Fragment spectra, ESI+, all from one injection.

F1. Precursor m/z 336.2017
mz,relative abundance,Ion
87.0442,1000,C4H7O2+
187.0965,657,C9H15O4+
336.2056,281,precursor
319.1546,201,
111.0442,184,C6H7O2+
155.0706,183,C8H11O3+
115.0756,149,C6H11O2+
301.1435,148,
133.0500,147,C5H9O4+
143.0703,111,C7H11O3+
217.1071,89,C10H17O5+
99.0804,88,C6H11O+
109.1010,83,C8H13+
187.1327,82,C10H19O3+
301.1787,81,
129.0546,79,C6H9O3+
161.0813,78,C7H13O4+
125.0961,76,C8H13O+
109.0649,73,C7H9O+
99.0442,71,C5H7O2+
115.0393,63,C5H7O3+
83.0495,62,C5H7O+
127.0751,60,C7H11O2+
273.1492,56,
113.0597,52,C6H9O2+
95.0493,49,C6H7O+
213.1272,48,
97.0285,47,C5H5O2+
Identity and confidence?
Likely formula C15H26O7 ([M+NH4]+, ion C15H30NO7+). Estimated probability 0.81. Retention 406 s.

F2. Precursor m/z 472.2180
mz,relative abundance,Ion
117.0547,1000,C5H9O3+
89.0599,332,C4H9O2+
419.2482,310,
409.1461,285,
401.2352,255,
99.0441,249,C5H7O2+
237.0755,197,C12H13O5+
133.0859,177,C6H13O3+
99.0805,176,C6H11O+
81.0704,167,C6H9+
355.2270,161,
171.1021,143,C9H15O3+
383.2217,131,
373.2382,119,
317.1750,114,C19H25O4+
437.1806,112,C22H29O9+ (loss of H2O + NH3)
87.0442,108,C4H7O2+
161.0810,105,C7H13O4+
107.0854,102,C8H11+
149.0960,94,C10H13O+
405.1531,91,C21H25O8+ (loss of CH9NO2)
155.0705,91,C8H11O3+
359.1484,89,C20H23O6+
267.1441,87,C11H23O7+
345.1708,86,C20H25O5+
363.1810,85,C20H27O6+
193.0497,83,C10H9O4+
373.1657,82,C21H25O6+ (loss of CH9NO4)
What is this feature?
Likely formula C22H30O10 ([M+NH4]+, ion C22H34NO10+). Estimated probability 0.79. Retention 406 s.

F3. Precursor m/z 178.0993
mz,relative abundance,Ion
178.0995,1000,precursor
97.1013,614,C7H13+ (loss of CH4ClNO)
83.0857,400,C6H11+ (loss of C2H6ClNO)
125.0962,299,
142.1227,96,C8H16NO+ (loss of HCl)
107.0856,93,
100.1121,90,C6H14N+ (loss of C2H3ClO)
91.0543,87,
86.0603,76,C4H8NO+ (loss of C4H9Cl)
100.0757,63,C5H10NO+ (loss of C3H7Cl)
94.0653,52,
119.0856,44,
79.0545,42,C6H7+ (loss of C2H10ClNO)
81.0701,40,C6H9+ (loss of C2H8ClNO)
124.1121,25,C8H14N+ (loss of H3ClO)
83.0494,20,
105.0335,19,
Which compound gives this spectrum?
Tentatively 8-chlorooctanamide, NC(=O)CCCCCCCCl (C8H16ClNO, [M+H]+). Likely class: Fatty Acyls. Estimated probability 0.64. Retention 406 s.
Chance of each structure for C8H16ClNO [M+H]+: 8-chlorooctanamide, NC(=O)CCCCCCCCl 64%; something else 36%

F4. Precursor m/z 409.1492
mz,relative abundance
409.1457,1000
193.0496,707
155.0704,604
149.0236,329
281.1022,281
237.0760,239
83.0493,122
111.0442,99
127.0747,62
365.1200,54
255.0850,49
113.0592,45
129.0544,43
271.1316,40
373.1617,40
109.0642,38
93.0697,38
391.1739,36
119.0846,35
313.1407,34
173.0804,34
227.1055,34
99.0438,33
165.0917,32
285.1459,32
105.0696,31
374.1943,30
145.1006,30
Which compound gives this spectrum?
Low-mass fragments fit 155.0704 C8H11O3+, 111.0442 C6H7O2+, 93.0697 C7H9+, 83.0493 C5H7O+. No confident formula. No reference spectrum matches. Retention 407 s.

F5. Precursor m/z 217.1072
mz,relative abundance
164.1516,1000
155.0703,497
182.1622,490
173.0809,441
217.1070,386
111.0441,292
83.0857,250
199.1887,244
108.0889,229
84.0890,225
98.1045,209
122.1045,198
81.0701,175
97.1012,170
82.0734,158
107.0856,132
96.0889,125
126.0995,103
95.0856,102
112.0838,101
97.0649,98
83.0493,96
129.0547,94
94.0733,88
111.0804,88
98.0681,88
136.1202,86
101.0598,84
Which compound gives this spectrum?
Ion formula probably C10H17O5+. A better scan would help confirm this. Some main peaks are unassigned, so the spectrum may be mixed. Retention 410 s.

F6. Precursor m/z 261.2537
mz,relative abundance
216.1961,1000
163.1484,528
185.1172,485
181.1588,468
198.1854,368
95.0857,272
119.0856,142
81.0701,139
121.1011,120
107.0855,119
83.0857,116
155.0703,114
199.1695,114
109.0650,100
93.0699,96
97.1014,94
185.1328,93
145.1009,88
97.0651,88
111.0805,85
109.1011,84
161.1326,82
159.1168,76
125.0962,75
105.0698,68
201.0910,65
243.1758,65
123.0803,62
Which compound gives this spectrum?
Neutral losses: C2H7N to 216.1961. Low-mass fragments fit 97.1014 C7H13+, 83.0857 C6H11+. No confident formula. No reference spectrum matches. Retention 412 s.

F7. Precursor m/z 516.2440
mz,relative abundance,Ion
453.1745,1000,C22H29O10+ (loss of C2H9NO)
281.1023,523,C14H17O6+
193.0495,446,C10H9O4+
155.0703,420,C8H11O3+
89.0598,315,C4H9O2+
117.0546,276,C5H9O3+
217.1066,240,C10H17O5+
133.0863,212,C6H13O3+
99.0442,194,C5H7O2+
173.0813,185,C8H13O4+
343.1400,150,C16H23O8+
516.2442,118,precursor
219.0767,116,
111.0440,102,C6H7O2+
127.0755,90,C7H11O2+
87.0443,87,C4H7O2+
149.0234,86,C8H5O3+
255.0864,85,C12H15O6+
109.0648,78,C7H9O+
139.0757,71,C8H11O2+
218.1112,71,
101.0596,67,C5H9O2+
107.0702,66,C4H11O3+
409.1511,64,
221.0822,61,
325.1445,60,
237.0754,57,C12H13O5+
135.0802,54,C9H11O+
Best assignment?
Likely formula C24H34O11 ([M+NH4]+, ion C24H38NO11+). Estimated probability 0.76. Retention 414 s.

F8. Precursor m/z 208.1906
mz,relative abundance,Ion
115.1118,1000,C7H15O+ (loss of C3H11NO2)
191.1642,639,C10H23O3+ (loss of NH3)
173.1537,201,C10H21O2+ (loss of H2O + NH3)
97.1013,132,C7H13+
117.0910,111,
84.9598,72,
117.0547,38,
Annotation?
Likely formula C10H22O3 ([M+NH4]+, ion C10H26NO3+). Likely class: Organooxygen compounds. Estimated probability 0.87. Retention 422 s.
Chance of each structure for C10H22O3 [M+NH4]+: 1-(1-butoxypropan-2-yloxy)propan-2-ol, CCCCOCC(C)OCC(C)O 14%; something else 86%

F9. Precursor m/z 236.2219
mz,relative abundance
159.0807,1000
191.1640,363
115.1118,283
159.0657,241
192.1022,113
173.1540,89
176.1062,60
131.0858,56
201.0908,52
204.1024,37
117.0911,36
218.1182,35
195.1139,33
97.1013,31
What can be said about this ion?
Neutral losses: C2H7N to 191.1640. No confident formula. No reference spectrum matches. Retention 423 s.

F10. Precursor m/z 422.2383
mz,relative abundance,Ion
187.0966,1000,C9H15O4+
217.1073,684,C10H17O5+
155.0703,385,C8H11O3+
173.0809,246,C8H13O4+
359.1702,231,C17H27O8+ (loss of C2H9NO)
422.2387,219,precursor
249.1331,201,C11H21O6+
111.0441,161,C6H7O2+
143.0704,138,C7H11O3+
161.0815,134,C7H13O4+
99.0441,70,C5H7O2+
387.1816,68,
129.0544,66,C6H9O3+
405.1913,66,
83.0494,53,C5H7O+
115.0755,51,C6H11O2+
341.1748,49,
345.1577,48,
89.0598,45,C4H9O2+
97.0647,45,C6H9O+
139.0756,35,
Annotation?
Likely formula C19H32O9 ([M+NH4]+, ion C19H36NO9+). A better scan would help confirm this. Estimated probability 0.80. Retention 424 s.

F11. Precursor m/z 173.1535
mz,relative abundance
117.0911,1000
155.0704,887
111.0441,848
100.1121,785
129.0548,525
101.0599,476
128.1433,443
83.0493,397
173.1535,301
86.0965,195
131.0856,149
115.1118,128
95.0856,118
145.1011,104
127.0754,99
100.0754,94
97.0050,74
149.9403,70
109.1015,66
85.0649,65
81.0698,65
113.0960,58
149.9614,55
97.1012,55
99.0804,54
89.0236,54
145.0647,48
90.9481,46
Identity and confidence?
Neutral losses: C4H8 to 117.0911. Low-mass fragments fit 128.1433 C8H18N+, 117.0911 C6H13O2+, 115.1118 C7H15O+, 113.0960 C7H13O+, 101.0599 C5H9O2+, 100.1121 C6H14N+, 100.0754 C5H10NO+, 99.0804 C6H11O+, 97.1012 C7H13+, 85.0649 C5H9O+. No confident formula. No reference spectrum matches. Retention 424 s.

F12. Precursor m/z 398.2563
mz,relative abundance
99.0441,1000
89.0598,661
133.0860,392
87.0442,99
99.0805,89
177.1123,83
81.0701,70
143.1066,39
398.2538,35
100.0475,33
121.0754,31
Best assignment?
Low-mass fragments fit 133.0860 C6H13O3+, 99.0805 C6H11O+, 99.0441 C5H7O2+, 89.0598 C4H9O2+, 87.0442 C4H7O2+, 81.0701 C6H9+. Often a marker: 133.0860 (polyethylene glycol unit), 89.0598 (polyethylene glycol unit); isomers are possible. No confident formula. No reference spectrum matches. Retention 424 s.

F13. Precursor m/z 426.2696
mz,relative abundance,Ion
117.0547,1000,C5H9O3+
87.0442,416,C4H7O2+
309.1544,384,C13H25O8+
163.0967,139,C7H15O4+
223.1179,138,C9H19O6+
426.2676,116,precursor
391.1740,93,
161.0810,83,C7H13O4+
89.0599,67,C4H9O2+
99.0441,62,C5H7O2+
345.1694,61,
131.0703,61,C6H11O3+
363.1809,56,
327.1613,48,
409.1868,47,
133.0860,47,C6H13O3+
373.1633,44,
359.1492,37,
331.1538,37,
83.0857,35,
267.1410,34,
313.1439,34,
377.1610,34,
291.1814,32,
349.1642,30,
Annotation?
Likely formula C19H36O9 ([M+NH4]+, ion C19H40NO9+). Estimated probability 0.88. Retention 425 s.

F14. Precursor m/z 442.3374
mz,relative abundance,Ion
117.0910,1000,C6H13O2+
175.1329,430,C9H19O3+
99.0441,396,C5H7O2+
89.0598,182,C4H9O2+
233.1748,135,C12H25O4+
425.3110,133,C21H45O8+ (loss of NH3)
115.0754,116,C6H11O2+
133.0860,111,C6H13O3+
99.0805,65,C6H11O+
251.1855,62,C12H27O5+
87.0443,57,C4H7O2+
81.0701,36,
101.0961,31,
What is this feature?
[M+NH4]+ of C21H44O8, probably PPG (7), CC(O)COC(C)COC(C)COC(C)COC(C)COC(C)COC(C)CO. Likely class: Organooxygen compounds. Estimated probability 0.73. Retention 426 s.
Chance of each structure for C21H44O8 [M+NH4]+: PPG (7), CC(O)COC(C)COC(C)COC(C)COC(C)COC(C)COC(C)CO 73%; CC(O)COCC(C)OCC(C)OCC(C)OCC(C)OCC(C)OCC(C)O 4%; something else 23%

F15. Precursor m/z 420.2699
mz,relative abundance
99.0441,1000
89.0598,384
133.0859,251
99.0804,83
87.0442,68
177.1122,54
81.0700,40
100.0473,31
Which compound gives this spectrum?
Low-mass fragments fit 133.0859 C6H13O3+, 99.0804 C6H11O+, 99.0441 C5H7O2+, 89.0598 C4H9O2+, 87.0442 C4H7O2+. Often a marker: 133.0859 (polyethylene glycol unit), 89.0598 (polyethylene glycol unit); isomers are possible. Ranked ion formulas (unconfirmed): C19H38N3O7+, score 0.17. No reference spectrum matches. Retention 426 s.

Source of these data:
Source given for the study: environmental samples
MS platform: Q Exactive
Setting: coral reef
Material: reef water dissolved organic matter
Data set: Moorea2021 Diel PearlJam Recharge
